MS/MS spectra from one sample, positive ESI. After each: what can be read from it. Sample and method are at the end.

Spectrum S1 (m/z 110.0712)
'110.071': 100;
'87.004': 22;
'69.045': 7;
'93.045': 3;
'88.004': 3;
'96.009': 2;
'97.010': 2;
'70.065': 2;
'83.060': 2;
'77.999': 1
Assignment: Best ion formula, uncertain: C5H8N3+. Elutes at 348 s.

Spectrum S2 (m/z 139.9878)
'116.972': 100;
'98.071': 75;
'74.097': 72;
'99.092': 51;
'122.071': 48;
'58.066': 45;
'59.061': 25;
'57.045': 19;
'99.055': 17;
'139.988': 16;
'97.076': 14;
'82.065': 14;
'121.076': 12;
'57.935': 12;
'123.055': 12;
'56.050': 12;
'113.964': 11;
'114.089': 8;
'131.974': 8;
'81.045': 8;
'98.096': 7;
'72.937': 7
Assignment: Likely inorganic or metal-containing ion. This scan alone may not settle the call. Estimated probability 0.78. Elutes at 348 s.

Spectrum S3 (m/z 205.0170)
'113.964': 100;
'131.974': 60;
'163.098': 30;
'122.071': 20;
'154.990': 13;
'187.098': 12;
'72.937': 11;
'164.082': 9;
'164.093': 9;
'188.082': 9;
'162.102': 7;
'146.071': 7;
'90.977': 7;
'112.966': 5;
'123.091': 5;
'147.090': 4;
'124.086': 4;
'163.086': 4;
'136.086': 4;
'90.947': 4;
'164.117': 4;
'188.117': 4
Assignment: Likely inorganic or metal-containing ion. This scan alone may not settle the call. Estimated probability 0.78. Elutes at 349 s.

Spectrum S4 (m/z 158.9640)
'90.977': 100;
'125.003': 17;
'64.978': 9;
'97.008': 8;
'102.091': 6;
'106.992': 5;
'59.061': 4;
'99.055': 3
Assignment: Likely inorganic or metal-containing ion. Estimated probability 0.80. Elutes at 350 s.

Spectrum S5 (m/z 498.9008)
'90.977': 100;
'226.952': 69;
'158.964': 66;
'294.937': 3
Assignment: Reads as salt cluster ion (C7H3O10F6Na6+). Estimated probability 0.96. Elutes at 350 s.

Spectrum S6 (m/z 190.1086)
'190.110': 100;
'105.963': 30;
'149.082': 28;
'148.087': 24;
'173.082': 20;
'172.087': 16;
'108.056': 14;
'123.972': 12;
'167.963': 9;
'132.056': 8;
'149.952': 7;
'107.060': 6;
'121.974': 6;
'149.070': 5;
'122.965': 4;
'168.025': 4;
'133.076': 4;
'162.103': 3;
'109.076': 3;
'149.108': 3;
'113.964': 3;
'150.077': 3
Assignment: Best ion formula, uncertain: C9H12N5+. Estimated probability 0.78. Elutes at 351 s.
Peak assignments: 190.110 C9H12N5+ precursor | 173.082 C9H9N4+ (loss of NH3) | 150.077 C6H8N5+ (loss of C3H4) | 149.082 C7H9N4+ (loss of C2H3N) | 149.070 C6H7N5+• | 148.087 C8H10N3+ (loss of CH2N2) | 133.076 C8H9N2+ (loss of CH3N3) | 132.056 C7H6N3+ (loss of C2H6N2) | 109.076 C6H9N2+ (loss of C3H3N3) | 108.056 C5H6N3+ (loss of C4H6N2) | 107.060 C6H7N2+ (loss of C3H5N3)

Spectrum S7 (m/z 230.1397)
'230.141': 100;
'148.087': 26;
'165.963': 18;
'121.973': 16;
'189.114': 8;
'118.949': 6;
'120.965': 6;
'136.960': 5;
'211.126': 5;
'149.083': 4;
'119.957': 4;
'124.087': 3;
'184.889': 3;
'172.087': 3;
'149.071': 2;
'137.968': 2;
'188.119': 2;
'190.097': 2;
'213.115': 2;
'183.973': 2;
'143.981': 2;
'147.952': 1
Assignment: Best ion formula, uncertain: C12H16N5+. Elutes at 351 s.

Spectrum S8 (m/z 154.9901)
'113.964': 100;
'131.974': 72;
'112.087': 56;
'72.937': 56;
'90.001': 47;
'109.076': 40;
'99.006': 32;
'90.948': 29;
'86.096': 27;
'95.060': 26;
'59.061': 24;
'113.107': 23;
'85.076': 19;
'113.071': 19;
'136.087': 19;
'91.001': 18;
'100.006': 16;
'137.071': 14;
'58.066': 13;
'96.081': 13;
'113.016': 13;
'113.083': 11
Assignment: Reads as iron adduct ion (FeC4H7N2O+). This scan alone may not settle the call. Estimated probability 0.91. Elutes at 352 s.

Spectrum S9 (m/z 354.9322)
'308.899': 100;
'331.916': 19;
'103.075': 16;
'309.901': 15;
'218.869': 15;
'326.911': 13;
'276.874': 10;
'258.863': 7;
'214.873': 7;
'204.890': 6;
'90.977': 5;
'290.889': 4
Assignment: Likely inorganic or metal-containing ion. Estimated probability 0.80. Elutes at 352 s.

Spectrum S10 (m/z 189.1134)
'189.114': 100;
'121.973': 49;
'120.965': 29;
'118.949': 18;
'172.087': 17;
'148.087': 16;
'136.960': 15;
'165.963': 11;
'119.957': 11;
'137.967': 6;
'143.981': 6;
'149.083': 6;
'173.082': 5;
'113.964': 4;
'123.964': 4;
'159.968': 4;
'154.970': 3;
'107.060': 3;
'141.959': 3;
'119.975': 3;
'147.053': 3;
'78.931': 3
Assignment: Best ion formula, uncertain: C10H13N4+. May be an in-source fragment. Elutes at 352 s.

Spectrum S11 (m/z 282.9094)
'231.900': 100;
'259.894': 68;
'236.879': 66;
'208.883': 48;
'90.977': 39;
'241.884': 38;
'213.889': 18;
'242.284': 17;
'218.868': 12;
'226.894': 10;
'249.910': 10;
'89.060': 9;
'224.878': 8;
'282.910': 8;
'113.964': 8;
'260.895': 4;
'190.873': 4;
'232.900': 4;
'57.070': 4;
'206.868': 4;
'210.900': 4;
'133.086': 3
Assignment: Likely inorganic or metal-containing ion. Estimated probability 0.80. Elutes at 353 s.

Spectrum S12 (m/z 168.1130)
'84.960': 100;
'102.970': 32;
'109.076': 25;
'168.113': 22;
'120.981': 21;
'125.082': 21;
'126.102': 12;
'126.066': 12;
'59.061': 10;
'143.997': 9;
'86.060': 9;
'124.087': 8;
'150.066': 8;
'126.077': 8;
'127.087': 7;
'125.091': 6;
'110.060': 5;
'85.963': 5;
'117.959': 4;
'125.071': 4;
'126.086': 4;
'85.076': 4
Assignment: Ion formula C8H14N3O+; adduct and structure open. This scan alone may not settle the call. Much of the strong signal is not assigned to this ion. Elutes at 353 s.

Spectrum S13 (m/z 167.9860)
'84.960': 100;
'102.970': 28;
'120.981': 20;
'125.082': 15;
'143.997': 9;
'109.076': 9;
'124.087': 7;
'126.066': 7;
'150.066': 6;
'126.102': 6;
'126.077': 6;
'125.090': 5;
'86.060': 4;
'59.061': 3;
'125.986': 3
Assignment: Unknown. Elutes at 354 s.

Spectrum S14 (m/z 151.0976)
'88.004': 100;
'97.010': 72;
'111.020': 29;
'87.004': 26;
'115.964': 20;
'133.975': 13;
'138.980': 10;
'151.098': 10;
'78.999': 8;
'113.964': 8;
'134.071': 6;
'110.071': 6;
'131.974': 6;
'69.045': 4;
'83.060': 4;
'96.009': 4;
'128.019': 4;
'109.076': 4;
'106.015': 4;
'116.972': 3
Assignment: Best ion formula, uncertain: C7H11N4+. This ion alone may not settle the call. Much of the strong signal is not assigned to this ion. Elutes at 355 s.

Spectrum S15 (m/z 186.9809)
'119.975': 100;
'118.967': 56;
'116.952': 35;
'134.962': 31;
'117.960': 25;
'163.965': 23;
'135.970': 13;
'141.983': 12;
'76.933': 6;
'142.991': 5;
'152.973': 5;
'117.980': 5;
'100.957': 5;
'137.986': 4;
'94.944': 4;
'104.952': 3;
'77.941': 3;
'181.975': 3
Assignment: Likely inorganic or metal-containing ion. Estimated probability 0.80. Elutes at 356 s.

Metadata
MS platform: Q Exactive
Method: Kinetex 1.3 um C18
Run type: blank
Dataset: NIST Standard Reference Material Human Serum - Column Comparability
Tags: GNPS, NIST, Serum, Chromatography
Repository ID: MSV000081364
